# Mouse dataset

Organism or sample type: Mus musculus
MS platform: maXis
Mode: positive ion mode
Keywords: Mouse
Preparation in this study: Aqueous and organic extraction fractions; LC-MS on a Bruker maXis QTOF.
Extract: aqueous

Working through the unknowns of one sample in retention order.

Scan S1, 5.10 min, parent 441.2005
84.0800=6 <C5H10N+>|114.0749=6|117.0332=10 <C8H5O+>|133.1041=9|145.0281=35 <C9H5O2+>|159.0899=6|162.0582=8|166.0937=7|177.0544=100 <C10H9O3+>|178.0567=13|187.1489=7|189.0980=6|245.1173=8 <C15H17O3+>|248.1296=8|255.9023=6|257.0370=5|258.1422=7|265.1552=24 <C14H21N2O3+>|270.1417=7|274.9848=5|280.7473=6|282.1630=6|321.0832=6|336.1031=6|340.2403=6|369.1098=6|382.2597=7|407.8138=7
-> Tentatively Diferuloyl putrescine, COc1cc(C=CC(=O)NCCCCNC(=O)C=Cc2ccc(O)c(OC)c2)ccc1O (C24H28N2O6, [M+H]+). Class: Cinnamic acids and derivatives. Estimated probability 0.55.
Possible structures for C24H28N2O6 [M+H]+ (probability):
  Diferuloyl putrescine, COc1cc(C=CC(=O)NCCCCNC(=O)C=Cc2ccc(O)c(OC)c2)ccc1O (0.55)
  COc1cc(C=CC(=O)N(CCCCN)C(=O)C=Cc2ccc(O)c(OC)c2)ccc1O (0.05)
  none of these (0.40)

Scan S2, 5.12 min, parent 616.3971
148.0011=6|178.0816=5 <C5H12N3O4+>|245.0792=5|307.7025=5|322.1447=6|336.1594=5|379.1996=6|394.2317=5 <C20H32N3O5+>|395.2479=6|454.2396=5|465.2534=5|480.2782=5|484.2434=6|500.4099=6 <C29H58NO3S+>|501.4078=6 <C28H57N2O3S+>|502.4012=5|508.1933=4|518.4313=100 <C31H56N3O3+>|519.4315=33|520.4304=8|536.4404=73 <C31H58N3O4+>|537.4439=18|538.4274=11|538.4559=11|554.2018=6|554.2388=9|554.7473=5|606.7532=5
-> C31H58N3O7S+; most likely C31H57N3O7S as [M+H]+. No structure assigned. This scan alone may not settle the call. Estimated probability 0.81.
Possible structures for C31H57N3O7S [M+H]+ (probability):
  CC(CCC(=O)NCCCCNCCCN)C1CCC2C3C(O)CC4CC(OS(=O)(=O)O)CCC4(C)C3CC(O)C12C (in silico) (0.06)
  CC(CCC(=O)NCCCNCCCCN)C1CCC2C3C(O)CC4CC(OS(=O)(=O)O)CCC4(C)C3CC(O)C12C (in silico) (0.06)
  none of these (0.88)

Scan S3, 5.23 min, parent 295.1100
107.0868=17|110.0583=34|116.0168=21 <C4H6NOS+>|119.0837=21|124.0753=49 <C7H10NO+>|125.0820=17|134.0963=100 <C9H12N+>|135.0973=15|136.0739=29|145.0876=90 <C10H11N+•>|146.0961=43 <C10H12N+>|149.0413=56 <C9H9S+>|158.0941=45|163.9688=14|164.0699=27 <C9H10NO2+>|175.0513=18|180.1009=16 <C10H14NO2+>|181.1080=14|192.0841=73 <C11H14NS+>|211.1230=57 <C14H15N2+>|212.1288=17|225.1368=39|226.1464=14|265.1300=16|269.1255=26|283.1418=40|285.1583=86|295.1070=16 <C14H19N2O3S+ precursor>
-> C14H19N2O3S+; most likely C14H18N2O3S as [M+H]+. No structure assigned. This scan alone may not settle the call. Estimated probability 0.91.

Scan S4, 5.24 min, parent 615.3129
146.0573=10 <C7H9NNaO+>|148.0718=12 <C4H10N3O3+>|159.0921=8 <C10H11N2+>|190.0807=16 <C6H12N3O4+>|202.0842=32 <C10H13NNaO2+>|227.1561=9|279.1469=14|306.1371=9|313.1543=10|314.1519=11|321.1538=17|325.1504=22|327.1696=9|365.1449=81|366.1513=55|367.1566=23|444.2111=9|447.2492=10|489.2271=10|490.2275=31 <C26H33N3NaO5+>|491.2346=37 <C32H31N2O3+>|492.2457=16|518.4313=8|536.4375=13|571.3265=9 <C32H44N4NaO4+>|612.2986=16|613.2939=58|615.3124=100 <C33H44N4NaO6+ precursor>
-> Tentatively Urobilinogen, CCC1=C(C)C(Cc2[nH]c(Cc3[nH]c(CC4NC(=O)C(C)=C4CC)c(C)c3CCC(=O)O)c(CCC(=O)O)c2C)NC1=O (C33H44N4O6, [M+Na]+). Estimated probability 0.58.
Possible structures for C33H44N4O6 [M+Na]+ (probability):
  Urobilinogen, CCC1=C(C)C(Cc2[nH]c(Cc3[nH]c(CC4NC(=O)C(C)=C4CC)c(C)c3CCC(=O)O)c(CCC(=O)O)c2C)NC1=O (0.58)
  CCC1=C(C)C(Cc2[nH]c(Cc3[nH]c(CC4NC(=O)C(CC)=C4C)c(C)c3CCC(=O)O)c(CCC(=O)O)c2C)NC1=O (0.05)
  none of these (0.37)

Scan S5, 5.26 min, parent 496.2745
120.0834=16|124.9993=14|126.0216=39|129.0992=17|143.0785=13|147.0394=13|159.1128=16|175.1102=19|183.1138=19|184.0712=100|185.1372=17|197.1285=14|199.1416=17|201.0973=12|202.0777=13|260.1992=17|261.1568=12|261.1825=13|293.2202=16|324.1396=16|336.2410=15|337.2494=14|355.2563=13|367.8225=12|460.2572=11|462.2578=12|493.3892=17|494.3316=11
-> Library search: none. Formula: undetermined. Losses from the precursor: C2H8NO4P to 355.2563.

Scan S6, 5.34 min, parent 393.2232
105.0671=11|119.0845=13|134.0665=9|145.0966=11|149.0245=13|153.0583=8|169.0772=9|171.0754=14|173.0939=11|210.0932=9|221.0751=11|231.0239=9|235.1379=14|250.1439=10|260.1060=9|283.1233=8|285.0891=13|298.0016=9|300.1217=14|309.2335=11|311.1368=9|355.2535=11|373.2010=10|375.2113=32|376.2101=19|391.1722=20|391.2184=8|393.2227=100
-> Best ion formula, uncertain: C20H34NaO6+. This scan alone may not settle the call.

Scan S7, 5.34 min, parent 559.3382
132.0797=9 <C9H10N+>|154.1273=6|155.1088=6|157.0930=7|158.0724=6|159.1115=5 <C7H15N2O2+>|171.1486=6 <C9H19N2O+>|180.0942=6|185.1372=7|190.1229=6 <C12H16NO+>|226.1523=6|293.2289=6 <C19H33S+>|319.2445=6 <C21H35S+>|337.2535=6 <C21H37OS+>|408.3225=16 <C25H44O4+•>|409.3279=13|425.3503=45|426.3496=21|427.3510=8|443.3627=82 <C25H51N2O2S+>|444.3647=27|461.3730=100 <C28H49N2O3+>|462.3734=46|463.3872=7 <C28H51N2O3+>|479.3792=25|480.3852=8|529.0089=5|557.3212=6
-> C28H51N2O7S+; most likely C28H50N2O7S as [M+H]+. No structure assigned. Class: Steroids and steroid derivatives. Estimated probability 0.89.
Possible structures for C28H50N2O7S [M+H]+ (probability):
  CC(CCC(=O)NCCCCN)C1CCC2C3C(O)CC4CC(OS(=O)(=O)O)CCC4(C)C3CC(O)C12C (in silico) (0.17)
  CC(CCC(=O)NCCCCN)C1CCC2C3C(O)CC4CC(O)CCC4(C)C3CC(OS(=O)(=O)O)C12C (in silico) (0.04)
  CC(CCC(=O)NCCCCN)C1CCC2C3C(OS(=O)(=O)O)CC4CC(O)CCC4(C)C3CC(O)C12C (in silico) (0.03)
  none of these (0.76)

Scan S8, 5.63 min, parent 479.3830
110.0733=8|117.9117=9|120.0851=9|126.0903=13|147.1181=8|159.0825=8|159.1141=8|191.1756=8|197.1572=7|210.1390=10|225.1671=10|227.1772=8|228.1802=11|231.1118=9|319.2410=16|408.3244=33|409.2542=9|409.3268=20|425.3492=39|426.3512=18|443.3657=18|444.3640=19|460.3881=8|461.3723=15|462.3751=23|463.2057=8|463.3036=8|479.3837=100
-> [M+H]+ of C28H50N2O4; a weak lead is Putrescine-CA, CC(CCC(=O)NCCCCN)C1CCC2C3C(O)CC4CC(O)CCC4(C)C3CC(O)C12C or something close to it.

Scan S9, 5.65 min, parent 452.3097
109.1052=10|110.0710=70 <C5H8N3+>|130.0493=13 <C5H8NO3+>|133.0995=8|145.1048=8|150.0545=12 <C8H8NO2+>|151.1169=7|156.0750=37|157.0831=10|162.0220=9|166.0851=9 <C9H12NO2+>|180.0958=13|189.1656=10|201.1650=9|215.1780=12 <C16H23+>|277.2184=9|295.2240=13 <C16H29N3O2+•>|301.1959=12|308.0818=10|319.1461=12|324.2256=8 <C17H30N3O3+>|343.1663=8|384.2132=7|388.2853=9|406.3047=30 <C23H40N3O3+>|407.3120=23 <C23H41N3O3+•>|408.3170=12|452.3135=100 <C24H42N3O5+ precursor>
-> C24H42N3O5+; most likely C24H41N3O5 as [M+H]+. No structure assigned. Class: Carboxylic acids and derivatives. This scan alone may not settle the call. Estimated probability 0.86.
Possible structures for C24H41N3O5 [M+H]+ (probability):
  O=C(O)CCCCCCCCCCCCCCCCC(=O)NC(Cc1cnc[nH]1)C(=O)O (in silico) (0.10)
  O=C(CCCCCCCC1OC1CCCCCCCCO)NC(Cc1cnc[nH]1)C(=O)O (in silico) (0.03)
  none of these (0.87)

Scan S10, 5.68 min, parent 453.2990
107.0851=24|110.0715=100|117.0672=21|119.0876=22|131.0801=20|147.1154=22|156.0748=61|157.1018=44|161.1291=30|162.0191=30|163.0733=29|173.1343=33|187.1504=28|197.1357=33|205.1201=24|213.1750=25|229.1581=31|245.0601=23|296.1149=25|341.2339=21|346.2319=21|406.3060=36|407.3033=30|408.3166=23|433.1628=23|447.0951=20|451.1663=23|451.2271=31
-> Best ion formula, uncertain: C29H41O4+. This scan alone may not settle the call. Some main peaks are unassigned, so the spectrum may be mixed.

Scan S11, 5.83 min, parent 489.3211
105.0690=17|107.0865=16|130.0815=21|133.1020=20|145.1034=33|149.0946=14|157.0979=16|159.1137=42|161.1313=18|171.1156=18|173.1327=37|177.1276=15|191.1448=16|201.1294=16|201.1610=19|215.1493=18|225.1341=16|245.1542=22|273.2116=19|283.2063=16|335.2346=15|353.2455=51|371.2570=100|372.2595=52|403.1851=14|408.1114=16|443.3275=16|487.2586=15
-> Best ion formula, uncertain: C29H45O6+.

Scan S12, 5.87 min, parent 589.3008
284.1247=7|299.1379=12 <C17H19N2O3+>|301.1590=7 <C22H21O+>|333.1777=11 <C13H25N4O6+>|334.1880=10 <C18H26N2O4+•>|343.1688=17 <C24H23O2+>|346.1894=18 <C22H24N3O+>|348.2037=26 <C19H28N2O4+•>|349.2097=14 <C19H29N2O4+>|374.1814=6|385.1876=6|392.1972=14|405.1973=13|406.2096=27 <C24H28N3O3+>|407.2104=9|420.2273=7 <C25H30N3O3+>|421.2342=22|422.2368=10|447.2155=10 <C28H31O5+>|450.2042=11 <C30H28NO3+>|462.1967=8|463.2053=10|464.2162=100 <C26H30N3O5+>|465.2221=95 <C26H31N3O5+•>|466.2270=52|467.2339=14 <C30H31N2O3+>|468.2679=6|589.3016=37 <C33H41N4O6+ precursor>
-> C33H41N4O6+; most likely C33H40N4O6 as [M+H]+. No structure assigned. Class: Tetrapyrroles and derivatives. Estimated probability 0.85.
Possible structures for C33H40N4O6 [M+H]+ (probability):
  CC=C1C(=CC2=NC(=Cc3[nH]c(CC4NC(=O)C(CC)=C4C)c(C)c3CCC(=O)O)C(CCC(=O)O)=C2C)NC(=O)C1C (in silico) (0.13)
  none of these (0.87)

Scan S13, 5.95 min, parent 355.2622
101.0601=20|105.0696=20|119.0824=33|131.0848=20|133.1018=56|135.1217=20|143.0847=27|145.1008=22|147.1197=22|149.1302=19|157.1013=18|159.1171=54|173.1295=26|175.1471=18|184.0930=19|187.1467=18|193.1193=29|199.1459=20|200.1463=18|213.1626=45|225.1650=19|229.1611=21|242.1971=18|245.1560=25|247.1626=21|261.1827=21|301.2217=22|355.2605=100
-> Composition C24H35O2+; not identified further.

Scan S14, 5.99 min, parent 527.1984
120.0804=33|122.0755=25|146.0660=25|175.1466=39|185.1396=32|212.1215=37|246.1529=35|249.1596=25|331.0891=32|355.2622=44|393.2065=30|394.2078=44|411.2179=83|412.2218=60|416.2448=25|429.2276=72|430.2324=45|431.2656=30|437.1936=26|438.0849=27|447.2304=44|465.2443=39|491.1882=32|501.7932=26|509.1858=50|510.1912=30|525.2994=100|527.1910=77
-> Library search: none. Formula: undetermined. Losses from the precursor: H2O to 509.1858, HPO3 to 447.2304. Small ions: 120.0804 C8H10N+. Commonly read as 120.0804 (phenylalanine immonium), though other structures fit.

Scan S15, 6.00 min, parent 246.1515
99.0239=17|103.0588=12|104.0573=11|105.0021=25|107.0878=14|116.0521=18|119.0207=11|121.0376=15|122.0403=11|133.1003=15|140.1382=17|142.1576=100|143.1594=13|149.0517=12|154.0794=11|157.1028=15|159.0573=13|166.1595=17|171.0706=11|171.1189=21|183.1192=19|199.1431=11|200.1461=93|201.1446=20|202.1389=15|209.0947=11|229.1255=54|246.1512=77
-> Best ion formula, uncertain: C12H24NO2S+.
